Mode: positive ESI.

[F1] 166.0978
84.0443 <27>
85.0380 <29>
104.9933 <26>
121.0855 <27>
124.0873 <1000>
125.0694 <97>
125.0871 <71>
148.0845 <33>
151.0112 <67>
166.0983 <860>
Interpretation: C8H12N3O+; most likely C8H11N3O as [M+H]+. No structure assigned. This scan alone may not settle the call. Estimated probability 0.91. Observed at 602 s.
Peaks:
- 166.0983 C8H12N3O+ precursor
- 124.0873 C6H10N3+
Chance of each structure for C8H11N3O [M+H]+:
- N-(2,5-dimethylpyrimidin-4-yl)acetamide, CC(=O)Nc1nc(C)ncc1C (in silico): 0.07
- N-(2,6-dimethylpyrimidin-4-yl)acetamide, CC(=O)Nc1cc(C)nc(C)n1 (in silico): 0.06
- N-(4,6-dimethylpyrimidin-2-yl)acetamide, CC(=O)Nc1nc(C)cc(C)n1: 0.05
- not listed: 0.82

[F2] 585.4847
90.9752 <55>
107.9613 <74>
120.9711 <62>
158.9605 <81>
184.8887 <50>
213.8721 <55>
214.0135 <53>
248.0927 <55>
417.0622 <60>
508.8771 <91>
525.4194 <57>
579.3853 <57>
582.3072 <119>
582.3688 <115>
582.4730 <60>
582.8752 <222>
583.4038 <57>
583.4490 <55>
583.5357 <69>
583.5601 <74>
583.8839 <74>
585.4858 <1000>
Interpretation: The ion is C36H66NaO4+. This scan alone may not settle the call. Observed at 602 s.

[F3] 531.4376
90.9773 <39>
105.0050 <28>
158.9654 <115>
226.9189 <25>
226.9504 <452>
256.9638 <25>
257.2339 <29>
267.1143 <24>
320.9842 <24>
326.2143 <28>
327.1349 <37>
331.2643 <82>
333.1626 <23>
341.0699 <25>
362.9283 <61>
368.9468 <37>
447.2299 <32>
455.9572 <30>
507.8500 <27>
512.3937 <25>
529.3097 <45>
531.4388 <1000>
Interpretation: Ion formula probably C32H60NaO4+. This ion alone may not settle the call. Observed at 605 s.

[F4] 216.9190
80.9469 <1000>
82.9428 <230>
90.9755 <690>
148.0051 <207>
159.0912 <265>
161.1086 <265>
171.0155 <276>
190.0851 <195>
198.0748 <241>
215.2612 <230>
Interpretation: Reads as inorganic or metal-containing ion. This scan alone may not settle the call. Estimated probability 0.78. Observed at 607 s.

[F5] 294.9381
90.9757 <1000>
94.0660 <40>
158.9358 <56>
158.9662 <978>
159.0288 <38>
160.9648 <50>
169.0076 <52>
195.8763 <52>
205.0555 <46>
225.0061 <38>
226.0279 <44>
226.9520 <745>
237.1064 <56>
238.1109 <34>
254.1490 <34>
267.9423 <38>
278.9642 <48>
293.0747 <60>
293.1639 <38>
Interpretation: Reads as inorganic or metal-containing ion. Estimated probability 0.80. Observed at 608 s.

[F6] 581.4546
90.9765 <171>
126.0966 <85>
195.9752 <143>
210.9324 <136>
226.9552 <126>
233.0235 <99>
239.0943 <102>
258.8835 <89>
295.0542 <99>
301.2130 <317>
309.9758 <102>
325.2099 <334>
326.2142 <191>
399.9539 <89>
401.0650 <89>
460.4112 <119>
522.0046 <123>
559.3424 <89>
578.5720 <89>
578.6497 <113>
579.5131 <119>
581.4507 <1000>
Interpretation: Ion formula probably C36H62NaO4+. This scan alone may not settle the call. Observed at 609 s.

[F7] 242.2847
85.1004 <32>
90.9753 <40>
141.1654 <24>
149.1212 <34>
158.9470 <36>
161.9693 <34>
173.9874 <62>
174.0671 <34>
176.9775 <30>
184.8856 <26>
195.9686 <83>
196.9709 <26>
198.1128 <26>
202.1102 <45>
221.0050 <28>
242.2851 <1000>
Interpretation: Ion formula probably C16H36N+. Observed at 609 s.

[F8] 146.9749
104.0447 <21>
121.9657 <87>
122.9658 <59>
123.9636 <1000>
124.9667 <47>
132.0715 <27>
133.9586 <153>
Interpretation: Reads as inorganic or metal-containing ion. Estimated probability 0.80. Observed at 611 s.

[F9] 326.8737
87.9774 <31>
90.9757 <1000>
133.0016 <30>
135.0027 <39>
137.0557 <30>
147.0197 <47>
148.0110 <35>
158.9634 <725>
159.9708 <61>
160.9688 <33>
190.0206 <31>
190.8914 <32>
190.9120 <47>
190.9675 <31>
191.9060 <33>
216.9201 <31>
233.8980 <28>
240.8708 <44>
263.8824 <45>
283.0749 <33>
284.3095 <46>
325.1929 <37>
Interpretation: Reads as inorganic or metal-containing ion. Estimated probability 0.80. Observed at 612 s.

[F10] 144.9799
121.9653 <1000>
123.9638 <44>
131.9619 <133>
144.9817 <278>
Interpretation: Reads as inorganic or metal-containing ion. This scan alone may not settle the call. Estimated probability 0.77. Observed at 612 s.

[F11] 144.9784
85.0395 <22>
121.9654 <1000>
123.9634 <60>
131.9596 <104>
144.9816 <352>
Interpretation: Reads as inorganic or metal-containing ion. Estimated probability 0.80. Observed at 613 s.

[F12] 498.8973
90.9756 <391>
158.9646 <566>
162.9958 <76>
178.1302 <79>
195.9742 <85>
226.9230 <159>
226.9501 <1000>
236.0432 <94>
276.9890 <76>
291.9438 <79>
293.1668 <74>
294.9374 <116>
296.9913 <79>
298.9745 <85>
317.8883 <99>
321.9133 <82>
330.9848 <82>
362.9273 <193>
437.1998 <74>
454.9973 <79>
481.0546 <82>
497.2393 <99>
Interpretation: Reads as inorganic or metal-containing ion. This scan alone may not settle the call. Estimated probability 0.70. Observed at 613 s.

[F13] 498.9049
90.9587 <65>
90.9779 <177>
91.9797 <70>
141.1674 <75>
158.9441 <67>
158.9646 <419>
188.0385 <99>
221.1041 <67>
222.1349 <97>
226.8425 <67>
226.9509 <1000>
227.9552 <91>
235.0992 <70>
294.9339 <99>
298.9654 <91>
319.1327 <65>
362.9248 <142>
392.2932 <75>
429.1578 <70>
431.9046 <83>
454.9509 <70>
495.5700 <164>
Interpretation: Reads as inorganic or metal-containing ion. This scan alone may not settle the call. Estimated probability 0.74. Observed at 614 s.

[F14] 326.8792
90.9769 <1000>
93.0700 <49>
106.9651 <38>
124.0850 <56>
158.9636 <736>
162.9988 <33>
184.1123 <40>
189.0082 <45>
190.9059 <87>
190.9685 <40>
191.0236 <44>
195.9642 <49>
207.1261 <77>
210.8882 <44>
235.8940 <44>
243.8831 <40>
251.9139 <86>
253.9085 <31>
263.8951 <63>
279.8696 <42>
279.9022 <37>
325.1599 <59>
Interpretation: Reads as inorganic or metal-containing ion. This scan alone may not settle the call. Estimated probability 0.78. Observed at 614 s.

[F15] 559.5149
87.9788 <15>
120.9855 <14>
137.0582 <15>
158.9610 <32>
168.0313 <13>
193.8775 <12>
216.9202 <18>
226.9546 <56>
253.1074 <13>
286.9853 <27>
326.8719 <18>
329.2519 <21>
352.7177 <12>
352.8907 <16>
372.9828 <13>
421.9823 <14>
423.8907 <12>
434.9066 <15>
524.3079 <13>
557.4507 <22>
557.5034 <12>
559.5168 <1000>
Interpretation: Ion formula probably C34H68N2NaO2+. This ion alone may not settle the call. Observed at 618 s.

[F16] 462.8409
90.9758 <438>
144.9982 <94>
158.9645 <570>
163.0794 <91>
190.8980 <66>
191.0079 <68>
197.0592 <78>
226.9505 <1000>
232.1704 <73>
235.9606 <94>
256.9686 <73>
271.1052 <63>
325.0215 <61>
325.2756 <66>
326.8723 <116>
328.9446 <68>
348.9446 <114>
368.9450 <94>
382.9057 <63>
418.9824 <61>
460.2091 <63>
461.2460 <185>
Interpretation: Reads as inorganic or metal-containing ion. This scan alone may not settle the call. Estimated probability 0.73. Observed at 619 s.

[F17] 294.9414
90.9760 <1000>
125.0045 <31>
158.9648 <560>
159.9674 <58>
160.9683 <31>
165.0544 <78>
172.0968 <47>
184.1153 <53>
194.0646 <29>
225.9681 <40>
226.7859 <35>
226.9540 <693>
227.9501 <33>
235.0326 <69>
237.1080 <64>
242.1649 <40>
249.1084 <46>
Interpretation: Reads as inorganic or metal-containing ion. Estimated probability 0.80. Observed at 620 s.

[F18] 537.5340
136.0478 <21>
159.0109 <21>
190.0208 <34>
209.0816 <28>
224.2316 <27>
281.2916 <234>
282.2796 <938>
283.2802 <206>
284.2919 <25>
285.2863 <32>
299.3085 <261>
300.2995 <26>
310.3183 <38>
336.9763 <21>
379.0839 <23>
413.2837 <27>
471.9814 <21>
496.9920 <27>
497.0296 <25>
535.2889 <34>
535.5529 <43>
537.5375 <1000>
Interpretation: [M+H]+ of C34H68N2O2; a weak lead is N-[2-(hexadecanoylamino)ethyl]hexadecanamide, CCCCCCCCCCCCCCCC(=O)NCCNC(=O)CCCCCCCCCCCCCCC or something close to it. This scan alone may not settle the call. Estimated probability 0.59. Observed at 621 s.
Peaks:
- 537.5375 C34H69N2O2+ precursor
- 282.2796 C18H36NO+
Chance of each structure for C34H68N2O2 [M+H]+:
- N-[2-(hexadecanoylamino)ethyl]hexadecanamide, CCCCCCCCCCCCCCCC(=O)NCCNC(=O)CCCCCCCCCCCCCCC: 0.59
- not listed: 0.41

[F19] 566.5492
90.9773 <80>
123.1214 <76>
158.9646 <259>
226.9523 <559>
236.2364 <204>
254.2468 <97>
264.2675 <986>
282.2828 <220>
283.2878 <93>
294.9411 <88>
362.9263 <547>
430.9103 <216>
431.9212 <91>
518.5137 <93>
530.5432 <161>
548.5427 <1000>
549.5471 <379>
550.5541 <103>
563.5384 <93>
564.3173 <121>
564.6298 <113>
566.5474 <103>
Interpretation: Probably Cer 36:1;O2, C36H71NO3, as [M+H]+. Estimated probability 0.78. Observed at 625 s.
Peaks:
- 566.5474 C36H72NO3+ precursor
- 548.5427 C36H70NO2+
- 264.2675 C18H34N+
- 254.2468 C16H32NO+
- 236.2364 C16H30N+

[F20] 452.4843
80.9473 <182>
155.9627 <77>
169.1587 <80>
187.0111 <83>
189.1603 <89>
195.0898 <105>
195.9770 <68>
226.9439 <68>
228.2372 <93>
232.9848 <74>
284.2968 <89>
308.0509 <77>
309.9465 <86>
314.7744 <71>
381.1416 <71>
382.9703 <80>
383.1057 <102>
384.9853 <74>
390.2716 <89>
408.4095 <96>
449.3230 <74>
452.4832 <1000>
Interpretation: Ion formula probably C30H62NO+. This scan alone may not settle the call. Observed at 625 s.

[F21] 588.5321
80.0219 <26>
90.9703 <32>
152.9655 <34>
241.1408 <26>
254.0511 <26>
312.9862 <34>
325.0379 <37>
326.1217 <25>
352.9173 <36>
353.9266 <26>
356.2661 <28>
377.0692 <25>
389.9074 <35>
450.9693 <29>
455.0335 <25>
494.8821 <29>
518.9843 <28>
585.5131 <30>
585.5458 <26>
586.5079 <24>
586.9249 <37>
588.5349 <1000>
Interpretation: Ion formula probably C38H70NO3+. This scan alone may not settle the call. Observed at 627 s.

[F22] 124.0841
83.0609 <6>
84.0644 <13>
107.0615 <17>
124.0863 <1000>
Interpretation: Ion formula probably C6H10N3+. Estimated probability 0.90. Observed at 627 s.
Peaks:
- 124.0863 C6H10N3+ precursor
- 107.0615 C6H7N2+
- 83.0609 C4H7N2+

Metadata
Sample origin: Homo sapiens
Instrument: impact
This injection: time: day 6; extract: ethanol-water (9:1); method: C18 reverse phase, ESI positive, Maxis Impact HD; clinical group: healthy; material: feces
Project: Malawi Legume Study
Keywords: Stool, metabolomics
